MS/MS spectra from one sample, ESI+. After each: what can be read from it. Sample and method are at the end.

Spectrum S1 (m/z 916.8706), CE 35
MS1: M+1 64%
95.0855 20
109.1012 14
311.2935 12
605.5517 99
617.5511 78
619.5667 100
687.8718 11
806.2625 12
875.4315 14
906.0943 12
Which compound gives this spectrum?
Tentative composition C59H114NO5+. tR 825 s.
Peak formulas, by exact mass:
- 619.5667 = C40H75O4+
- 617.5511 = C40H73O4+
- 605.5517 = C39H73O4+
- 311.2935 = C20H39O2+
- 109.1012 = C8H13+
- 95.0855 = C7H11+

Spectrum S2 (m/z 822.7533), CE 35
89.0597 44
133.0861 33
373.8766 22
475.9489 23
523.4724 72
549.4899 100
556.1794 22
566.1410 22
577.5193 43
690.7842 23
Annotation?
Tentative composition C51H100NO6+. Class: Glycerolipids. (p = 0.80) The spectrum may be mixed. tR 824 s.
Peak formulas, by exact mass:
- 690.7842 = C48H100N+
- 577.5193 = C37H69O4+
- 549.4899 = C35H65O4+
- 523.4724 = C33H63O4+

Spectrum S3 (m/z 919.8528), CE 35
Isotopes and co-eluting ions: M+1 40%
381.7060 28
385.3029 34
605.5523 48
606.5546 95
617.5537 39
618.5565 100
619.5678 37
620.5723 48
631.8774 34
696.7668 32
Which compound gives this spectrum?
Ion formula C58H112NO6+; adduct and structure open. The selected precursor is its M+1 isotope peak. tR 825 s.

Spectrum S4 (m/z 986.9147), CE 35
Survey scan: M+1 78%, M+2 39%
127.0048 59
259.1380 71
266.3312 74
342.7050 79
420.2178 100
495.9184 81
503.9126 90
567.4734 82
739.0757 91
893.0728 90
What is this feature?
Tentative composition C63H120NO6+. Much of the strong signal is not assigned to this ion. tR 825 s.

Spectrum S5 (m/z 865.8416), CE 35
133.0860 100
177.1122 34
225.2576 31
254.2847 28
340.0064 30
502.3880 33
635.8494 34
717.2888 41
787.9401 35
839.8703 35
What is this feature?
Tentative composition C55H110NO5+. The selected precursor is its M+1 isotope peak. The spectrum may be mixed. tR 824 s.

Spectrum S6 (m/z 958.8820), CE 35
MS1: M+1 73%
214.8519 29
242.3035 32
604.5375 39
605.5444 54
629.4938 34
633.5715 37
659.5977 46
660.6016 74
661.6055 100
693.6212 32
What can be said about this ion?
Ion formula C61H116NO6+; adduct and structure open. tR 824 s.

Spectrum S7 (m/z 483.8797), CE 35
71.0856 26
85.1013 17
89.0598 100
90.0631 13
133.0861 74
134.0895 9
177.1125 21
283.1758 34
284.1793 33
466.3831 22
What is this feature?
Low-mass fragments fit 89.0598 C4H9O2+, 85.1013 C6H13+, 71.0856 C5H11+. Commonly read as 89.0598 (polyethylene glycol unit), though other structures fit. The spectrum may be mixed. tR 824 s.

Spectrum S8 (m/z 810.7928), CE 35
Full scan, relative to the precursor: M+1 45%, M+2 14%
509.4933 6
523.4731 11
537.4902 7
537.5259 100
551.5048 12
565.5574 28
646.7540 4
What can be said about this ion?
Tentative composition C51H104NO5+. tR 824 s.
Peak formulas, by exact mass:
- 565.5574 = C37H73O3+
- 537.5259 = C35H69O3+
- 509.4933 = C33H65O3+

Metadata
Species: Homo sapiens
Mass spectrometer: Obitrap ID-X Tribrid
Decomposition stage: Fresh
Clinical group: deceased body donor
Method: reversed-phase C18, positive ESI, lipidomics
Time: 2-10 days (fresh, pre-placement)
Material: tibial bone
Project: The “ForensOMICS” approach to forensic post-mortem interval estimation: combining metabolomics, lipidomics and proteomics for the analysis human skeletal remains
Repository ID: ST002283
